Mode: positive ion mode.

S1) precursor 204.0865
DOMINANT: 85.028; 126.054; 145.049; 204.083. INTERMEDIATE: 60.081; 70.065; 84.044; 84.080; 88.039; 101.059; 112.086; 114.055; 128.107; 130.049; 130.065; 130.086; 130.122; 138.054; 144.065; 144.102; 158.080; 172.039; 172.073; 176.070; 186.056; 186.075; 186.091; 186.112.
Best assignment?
Precursor loses CH2O2 to 158.080, C2H4O2 to 144.065, C2H2O3 to 130.086. Likely formula C8H13NO5 ([M+H]+, ion C8H14NO5+). RT = 0.6 min

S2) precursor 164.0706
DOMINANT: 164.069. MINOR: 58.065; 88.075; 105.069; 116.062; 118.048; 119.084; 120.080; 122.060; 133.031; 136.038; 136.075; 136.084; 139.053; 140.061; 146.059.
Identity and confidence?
Precursor loses H2O to 146.059, CO to 136.075, C2H2O to 122.060, CO2 to 120.080. Tentative composition C9H10NO2+. RT = 0.8 min

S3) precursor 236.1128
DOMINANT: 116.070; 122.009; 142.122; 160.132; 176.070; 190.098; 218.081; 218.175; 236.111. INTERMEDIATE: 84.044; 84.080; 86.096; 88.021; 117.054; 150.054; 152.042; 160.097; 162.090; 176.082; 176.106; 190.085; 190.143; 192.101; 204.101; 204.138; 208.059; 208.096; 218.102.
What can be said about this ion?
Precursor loses H2O to 218.102. Tentative composition C9H18NO6+. RT = 0.8 min

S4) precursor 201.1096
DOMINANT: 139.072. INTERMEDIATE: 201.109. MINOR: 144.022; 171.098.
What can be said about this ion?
Tentative formulas, best first: C8H18NaO4+, score 0.09. RT = 0.9 min

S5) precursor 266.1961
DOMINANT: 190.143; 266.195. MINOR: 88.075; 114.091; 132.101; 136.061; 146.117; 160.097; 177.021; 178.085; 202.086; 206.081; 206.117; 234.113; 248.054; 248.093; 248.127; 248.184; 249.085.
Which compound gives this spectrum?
Assigned ions: 248.184 C12H26NO4+, 190.143 C9H20NO3+, 146.117 C7H16NO2+, 132.101 C6H14NO2+, 88.075 C4H10NO+. Likely formula C12H27NO5 ([M+H]+, ion C12H28NO5+). RT = 1.1 min.
Possible structures for C12H27NO5 [M+H]+ (probability): CC(O)COCCN(CCO)CCOCC(C)O (in silico) 15% | OCCCOCCN(CCO)CCOCCCO (in silico) 5% | other 80%

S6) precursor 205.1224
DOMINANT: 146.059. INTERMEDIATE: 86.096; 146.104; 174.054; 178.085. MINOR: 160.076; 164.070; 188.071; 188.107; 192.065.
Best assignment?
Tentative composition C13H17O2+. Another ion of the same compound would help confirm this. Some main peaks are unassigned, so the spectrum may be mixed. RT = 1.2 min

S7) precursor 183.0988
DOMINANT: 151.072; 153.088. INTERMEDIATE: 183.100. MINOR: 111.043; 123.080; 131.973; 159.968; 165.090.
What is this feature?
Precursor loses CH2O to 153.088, CH4O to 151.072. Tentative composition C6H11N6O+. The call may need more than this one scan. RT = 1.3 min

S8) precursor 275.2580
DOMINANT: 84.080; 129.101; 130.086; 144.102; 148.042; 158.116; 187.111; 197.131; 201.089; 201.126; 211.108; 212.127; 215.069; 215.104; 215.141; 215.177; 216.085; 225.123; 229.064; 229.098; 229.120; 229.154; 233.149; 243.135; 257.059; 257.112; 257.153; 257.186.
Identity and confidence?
Unassigned. RT = 1.4 min

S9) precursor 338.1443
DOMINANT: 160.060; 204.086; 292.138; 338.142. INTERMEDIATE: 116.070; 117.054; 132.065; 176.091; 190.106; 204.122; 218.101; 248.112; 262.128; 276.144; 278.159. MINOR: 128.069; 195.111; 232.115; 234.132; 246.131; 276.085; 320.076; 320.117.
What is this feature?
Precursor loses CH2O2 to 292.138, C6H10O5 to 176.091. Likely formula C13H23NO9 ([M+H]+, ion C13H24NO9+). Likely class: Carboxylic acids and derivatives. RT = 1.4 min

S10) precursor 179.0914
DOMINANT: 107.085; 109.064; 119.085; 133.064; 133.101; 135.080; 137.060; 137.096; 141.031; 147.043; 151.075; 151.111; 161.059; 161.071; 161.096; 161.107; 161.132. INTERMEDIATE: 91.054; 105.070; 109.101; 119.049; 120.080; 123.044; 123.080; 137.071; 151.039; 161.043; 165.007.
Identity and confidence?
Small ions: 137.071 C7H9N2O+, 109.101 C8H13+. RT = 2.0 min

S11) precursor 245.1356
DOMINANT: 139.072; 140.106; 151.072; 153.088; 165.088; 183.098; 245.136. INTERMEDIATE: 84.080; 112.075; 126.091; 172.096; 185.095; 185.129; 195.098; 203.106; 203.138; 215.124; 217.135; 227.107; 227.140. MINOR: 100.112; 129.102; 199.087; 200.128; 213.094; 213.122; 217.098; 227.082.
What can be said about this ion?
Tentative composition C8H17N6O3+. RT = 2.1 min.
Possible structures for C8H16N6O3 [M+H]+ (probability): COCN(COC)c1nc(N)nc(NCO)n1 20% | COCNc1nc(NCO)nc(NCOC)n1 12% | COCNc1nc(N)nc(N(CO)COC)n1 10% | other 58%

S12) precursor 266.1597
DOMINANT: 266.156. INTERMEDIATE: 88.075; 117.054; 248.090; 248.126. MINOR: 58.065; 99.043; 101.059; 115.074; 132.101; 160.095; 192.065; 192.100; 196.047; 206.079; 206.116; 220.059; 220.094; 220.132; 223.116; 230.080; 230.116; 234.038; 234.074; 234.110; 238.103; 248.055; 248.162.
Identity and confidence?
Small ions: 117.054 C5H9O3+, 101.059 C5H9O2+, 88.075 C4H10NO+. RT = 2.1 min

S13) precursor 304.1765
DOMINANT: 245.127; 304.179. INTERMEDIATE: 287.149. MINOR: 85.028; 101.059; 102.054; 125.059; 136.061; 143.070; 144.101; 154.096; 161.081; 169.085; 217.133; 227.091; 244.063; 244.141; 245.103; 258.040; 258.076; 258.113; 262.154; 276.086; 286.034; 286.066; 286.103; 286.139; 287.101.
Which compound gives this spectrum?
Precursor loses NH3 to 287.149. Small ions: 143.070 C7H11O3+, 125.059 C7H9O2+, 101.059 C5H9O2+. RT = 2.2 min

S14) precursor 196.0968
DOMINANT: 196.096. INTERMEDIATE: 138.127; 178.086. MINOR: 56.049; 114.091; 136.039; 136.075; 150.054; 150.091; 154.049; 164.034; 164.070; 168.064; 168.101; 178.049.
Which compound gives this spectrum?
Precursor loses H2O to 178.086, CH4O to 164.070. Likely formula C10H13NO3 ([M+H]+, ion C10H14NO3+). RT = 2.5 min.
Possible structures for C10H13NO3 [M+H]+ (probability): 4-hydroxy-3-(propylamino)benzoic acid, CCCNc1cc(C(=O)O)ccc1O 18% | N-methyl-4,6,7-trihydroxy-1,2,3,4-tetrahydroisoquinoline, CN1Cc2cc(O)c(O)cc2C(O)C1 4% | other 78%

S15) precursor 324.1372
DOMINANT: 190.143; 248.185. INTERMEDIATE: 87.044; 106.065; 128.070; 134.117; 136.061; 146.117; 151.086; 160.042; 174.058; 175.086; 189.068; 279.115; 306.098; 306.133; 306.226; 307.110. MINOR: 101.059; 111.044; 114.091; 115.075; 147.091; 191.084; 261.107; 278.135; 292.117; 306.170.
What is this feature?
Precursor loses NH3 to 307.110. Tentative composition C15H22N3O3S+. This scan alone may not settle the call. RT = 2.5 min

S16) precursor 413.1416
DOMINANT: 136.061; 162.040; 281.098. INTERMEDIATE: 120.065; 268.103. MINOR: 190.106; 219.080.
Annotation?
Precursor loses C5H8O4 to 281.098. Likely N6-Threonylcarbamoyladenosine, CC(O)C(NC(=O)Nc1ncnc2c1ncn2C1OC(CO)C(O)C1O)C(=O)O (C15H20N6O8, [M+H]+). Likely class: Purine nucleosides. RT = 2.5 min.
Possible structures for C15H20N6O8 [M+H]+ (probability): N6-Threonylcarbamoyladenosine, CC(O)C(NC(=O)Nc1ncnc2c1ncn2C1OC(CO)C(O)C1O)C(=O)O 76% | other 24%

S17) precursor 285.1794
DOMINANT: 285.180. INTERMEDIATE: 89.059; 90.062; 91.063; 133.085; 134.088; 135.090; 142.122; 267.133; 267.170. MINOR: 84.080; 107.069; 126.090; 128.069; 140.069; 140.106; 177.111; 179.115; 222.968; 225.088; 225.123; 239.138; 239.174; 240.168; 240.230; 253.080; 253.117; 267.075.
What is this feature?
Precursor loses CH2O2 to 239.174. Small ions: 142.122 C8H16NO+, 133.085 C6H13O3+, 89.059 C4H9O2+. Commonly read as 133.085 (polyethylene glycol unit), 89.059 (polyethylene glycol unit), though other structures fit. RT = 2.6 min

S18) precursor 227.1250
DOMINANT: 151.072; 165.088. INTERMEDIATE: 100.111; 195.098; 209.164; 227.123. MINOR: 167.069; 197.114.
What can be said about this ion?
Precursor loses CH4O to 195.098. RT = 2.7 min

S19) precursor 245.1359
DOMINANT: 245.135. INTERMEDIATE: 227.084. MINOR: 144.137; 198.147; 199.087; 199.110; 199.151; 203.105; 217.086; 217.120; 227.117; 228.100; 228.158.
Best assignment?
Composition C10H22NaO5+; not identified further. Another ion of the same compound would help confirm this. RT = 3.2 min

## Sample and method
Source given for the study: environmental samples
MS platform: LTQ Orbitrap Elite
Preparation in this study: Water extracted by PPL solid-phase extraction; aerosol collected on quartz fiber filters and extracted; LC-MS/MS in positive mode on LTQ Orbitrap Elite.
Site: Tijuana River
Extract: PPL solid-phase extraction
Latitude and longitude as deposited: 32.55 N, 117.08 W
Method: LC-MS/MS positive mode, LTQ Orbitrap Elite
Setting: river water (Tijuana River)
Material: seawater or river water
Project: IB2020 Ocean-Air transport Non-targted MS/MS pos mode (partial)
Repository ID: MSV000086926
